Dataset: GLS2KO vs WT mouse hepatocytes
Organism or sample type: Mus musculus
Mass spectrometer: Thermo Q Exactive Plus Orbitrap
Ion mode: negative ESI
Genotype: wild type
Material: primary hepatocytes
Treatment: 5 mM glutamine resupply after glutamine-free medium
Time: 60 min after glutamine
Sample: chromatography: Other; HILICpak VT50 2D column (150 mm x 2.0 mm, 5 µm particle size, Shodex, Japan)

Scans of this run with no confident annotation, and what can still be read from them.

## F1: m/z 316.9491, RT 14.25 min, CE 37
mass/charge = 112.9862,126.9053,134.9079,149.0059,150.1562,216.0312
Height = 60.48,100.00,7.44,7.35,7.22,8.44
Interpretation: Reads as inorganic or metal-containing ion. (p = 0.65) The spectrum may be mixed.

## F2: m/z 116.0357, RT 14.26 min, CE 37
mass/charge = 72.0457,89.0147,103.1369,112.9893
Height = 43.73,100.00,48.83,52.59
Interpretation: C4H6NO3-; most likely C4H7NO3 as [M-H]-. No structure assigned. Much of the strong signal is not assigned to this ion.

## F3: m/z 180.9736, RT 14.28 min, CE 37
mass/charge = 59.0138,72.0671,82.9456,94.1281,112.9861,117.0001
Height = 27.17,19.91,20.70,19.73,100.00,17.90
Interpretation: Tentative composition C3HF3NaO4-. Another ion of the same compound would help confirm this. Much of the strong signal is not assigned to this ion.

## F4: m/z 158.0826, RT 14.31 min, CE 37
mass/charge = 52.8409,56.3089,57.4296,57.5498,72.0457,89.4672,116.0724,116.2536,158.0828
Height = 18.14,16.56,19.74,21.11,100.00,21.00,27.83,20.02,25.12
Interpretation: C7H12NO3-; most likely C7H13NO3 as [M-H]-. No structure assigned. (p = 0.99).
Fragment ions: m/z 158.0828 C7H12NO3- precursor | m/z 116.0724 C5H10NO2- | m/z 72.0457 C3H6NO-

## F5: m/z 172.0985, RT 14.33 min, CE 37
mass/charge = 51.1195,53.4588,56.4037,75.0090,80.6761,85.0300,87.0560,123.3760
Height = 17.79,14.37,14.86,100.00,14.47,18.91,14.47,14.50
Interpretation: C8H14NO3-; most likely C8H15NO3 as [M-H]-. No structure assigned. (p = 0.94).
Fragment ions: m/z 85.0300 C4H5O2- | m/z 75.0090 C2H3O3-

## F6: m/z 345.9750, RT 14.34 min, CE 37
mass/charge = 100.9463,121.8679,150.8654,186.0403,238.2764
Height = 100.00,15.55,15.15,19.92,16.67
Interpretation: Reads as inorganic or metal-containing ion. (p = 0.65)

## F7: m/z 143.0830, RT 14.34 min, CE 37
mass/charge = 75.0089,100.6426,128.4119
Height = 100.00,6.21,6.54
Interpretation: Composition C6H11N2O2-; not identified further. A better scan would help confirm this. Much of the strong signal is not assigned to this ion. The spectrum may be mixed.

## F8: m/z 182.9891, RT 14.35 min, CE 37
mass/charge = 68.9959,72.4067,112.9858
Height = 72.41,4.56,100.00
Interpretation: Composition C3HF6O2-; not identified further. (p = 0.99).
Fragment ions: m/z 112.9858 C2F3O2- | m/z 68.9959 CF3-

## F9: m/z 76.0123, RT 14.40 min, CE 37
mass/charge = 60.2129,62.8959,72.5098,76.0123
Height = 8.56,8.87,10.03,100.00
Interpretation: Composition C2H3O3-; not identified further. The selected precursor is its M+1 isotope peak.

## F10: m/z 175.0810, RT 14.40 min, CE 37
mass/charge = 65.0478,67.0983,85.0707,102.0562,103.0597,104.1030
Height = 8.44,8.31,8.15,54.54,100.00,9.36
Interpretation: C8H15O2S-; most likely C8H16O2S as [M-H]-. No structure assigned. (p = 0.84).
Fragment ions: m/z 103.0597 C5H11S-
Chance of each structure for C8H16O2S [M-H]-: 0.18 3-(3-methylbutylsulfanyl)propanoic acid, CC(C)CCSCCC(=O)O | 0.15 3-pentylsulfanylpropanoic acid, CCCCCSCCC(=O)O | 0.67 something else

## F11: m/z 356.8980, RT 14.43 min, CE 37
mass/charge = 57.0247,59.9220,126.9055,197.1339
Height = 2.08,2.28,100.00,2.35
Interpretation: Reads as inorganic or metal-containing ion. (p = 0.65)

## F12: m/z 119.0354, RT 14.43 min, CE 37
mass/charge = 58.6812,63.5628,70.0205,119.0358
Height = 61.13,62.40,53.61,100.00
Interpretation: Composition C4H7O4-; not identified further. A better scan would help confirm this. Much of the strong signal is not assigned to this ion.

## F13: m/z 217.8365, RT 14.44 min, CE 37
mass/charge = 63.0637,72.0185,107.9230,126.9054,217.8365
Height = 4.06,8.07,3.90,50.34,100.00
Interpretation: Reads as inorganic or metal-containing ion. (p = 0.65)

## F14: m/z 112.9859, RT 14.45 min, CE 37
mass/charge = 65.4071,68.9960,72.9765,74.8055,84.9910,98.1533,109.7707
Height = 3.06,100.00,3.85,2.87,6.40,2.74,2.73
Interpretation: Tentatively Trifluoroacetic acid, O=C(O)C(F)(F)F or a related isomer (C2HF3O2, [M-H]-). (p = 0.51).
Fragment ions: m/z 84.9910 CF3O- | m/z 68.9960 CF3-
Chance of each structure for C2HF3O2 [M-H]-: 0.48 Trifluoroacetic acid, O=C(O)C(F)(F)F | 0.52 something else

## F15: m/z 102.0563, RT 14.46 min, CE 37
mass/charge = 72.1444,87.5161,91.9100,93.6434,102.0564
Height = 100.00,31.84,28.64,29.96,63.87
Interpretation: Tentative composition C4H8NO2-. May be an in-source fragment. Much of the strong signal is not assigned to this ion.

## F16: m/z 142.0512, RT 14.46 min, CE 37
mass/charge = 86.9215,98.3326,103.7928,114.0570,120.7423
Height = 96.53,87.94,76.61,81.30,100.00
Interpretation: Composition C6H8NO3-; not identified further. A better scan would help confirm this. Much of the strong signal is not assigned to this ion.

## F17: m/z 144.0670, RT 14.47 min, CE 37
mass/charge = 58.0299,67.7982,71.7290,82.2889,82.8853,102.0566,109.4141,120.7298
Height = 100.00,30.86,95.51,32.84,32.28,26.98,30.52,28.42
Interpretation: C6H10NO3-; most likely C6H11NO3 as [M-H]-. No structure assigned. Much of the strong signal is not assigned to this ion.

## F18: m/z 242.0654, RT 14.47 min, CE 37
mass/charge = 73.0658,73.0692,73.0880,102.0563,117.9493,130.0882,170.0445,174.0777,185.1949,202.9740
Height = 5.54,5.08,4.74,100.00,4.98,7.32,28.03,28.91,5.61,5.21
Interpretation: C8H13NNaO6-; most likely C7H13NO4 as [M-H+HCOONa]-. No structure assigned. Another ion of the same compound would help confirm this. (p = 0.82).
Fragment ions: m/z 174.0777 C7H12NO4- | m/z 170.0445 C5H9NNaO4- | m/z 130.0882 C6H12NO2- | m/z 102.0563 C4H8NO2- | m/z 73.0658 C4H9O-

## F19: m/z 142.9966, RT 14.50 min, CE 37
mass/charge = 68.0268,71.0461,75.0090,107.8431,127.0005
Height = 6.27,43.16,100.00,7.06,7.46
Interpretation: Tentative composition C3H4NaO5-. Another ion of the same compound would help confirm this. (p = 0.71).
Fragment ions: m/z 75.0090 C2H3O3-

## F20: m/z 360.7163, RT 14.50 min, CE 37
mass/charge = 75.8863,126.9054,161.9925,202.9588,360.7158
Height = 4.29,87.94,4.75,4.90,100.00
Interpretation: Reads as inorganic or metal-containing ion. (p = 0.65)

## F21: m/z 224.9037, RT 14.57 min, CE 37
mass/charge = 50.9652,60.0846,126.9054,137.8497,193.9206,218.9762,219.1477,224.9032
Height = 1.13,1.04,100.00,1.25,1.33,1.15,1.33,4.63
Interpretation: Reads as inorganic or metal-containing ion. (p = 0.65)

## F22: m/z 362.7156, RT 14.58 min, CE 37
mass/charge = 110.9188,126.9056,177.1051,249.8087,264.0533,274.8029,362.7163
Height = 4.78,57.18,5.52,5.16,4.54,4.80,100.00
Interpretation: Reads as inorganic or metal-containing ion. (p = 0.65)

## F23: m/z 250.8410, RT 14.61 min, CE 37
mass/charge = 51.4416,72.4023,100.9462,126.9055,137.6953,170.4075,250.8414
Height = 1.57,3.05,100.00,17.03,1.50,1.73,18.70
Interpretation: Reads as inorganic or metal-containing ion. A better scan would help confirm this. (p = 0.78)

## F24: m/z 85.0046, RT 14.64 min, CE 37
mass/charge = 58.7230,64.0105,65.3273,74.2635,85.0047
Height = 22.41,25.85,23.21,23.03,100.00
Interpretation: Composition C2HN2O2-; not identified further. A better scan would help confirm this.

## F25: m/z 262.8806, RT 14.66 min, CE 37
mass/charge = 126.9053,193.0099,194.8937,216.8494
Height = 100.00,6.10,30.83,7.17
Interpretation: Reads as inorganic or metal-containing ion. (p = 0.65)

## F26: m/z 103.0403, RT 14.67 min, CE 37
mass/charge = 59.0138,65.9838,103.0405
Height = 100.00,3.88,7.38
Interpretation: Composition C4H7O3-; not identified further. A better scan would help confirm this. (p = 0.98).
Fragment ions: m/z 103.0405 C4H7O3- precursor | m/z 59.0138 C2H3O2-

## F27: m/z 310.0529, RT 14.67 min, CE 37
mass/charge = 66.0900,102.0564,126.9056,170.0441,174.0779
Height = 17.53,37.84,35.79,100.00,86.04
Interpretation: Formula candidates: C8H12N3O10- 0.09.

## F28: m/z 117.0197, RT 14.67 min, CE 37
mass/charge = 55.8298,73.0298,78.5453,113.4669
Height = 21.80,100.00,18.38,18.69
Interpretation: Composition C4H5O4-; not identified further. A better scan would help confirm this. (p = 0.98) The spectrum may be mixed.
Fragment ions: m/z 73.0298 C3H5O2-

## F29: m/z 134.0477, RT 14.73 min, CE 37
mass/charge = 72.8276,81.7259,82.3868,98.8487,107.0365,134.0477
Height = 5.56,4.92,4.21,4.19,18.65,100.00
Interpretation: Composition C5H4N5-; not identified further. A better scan would help confirm this.
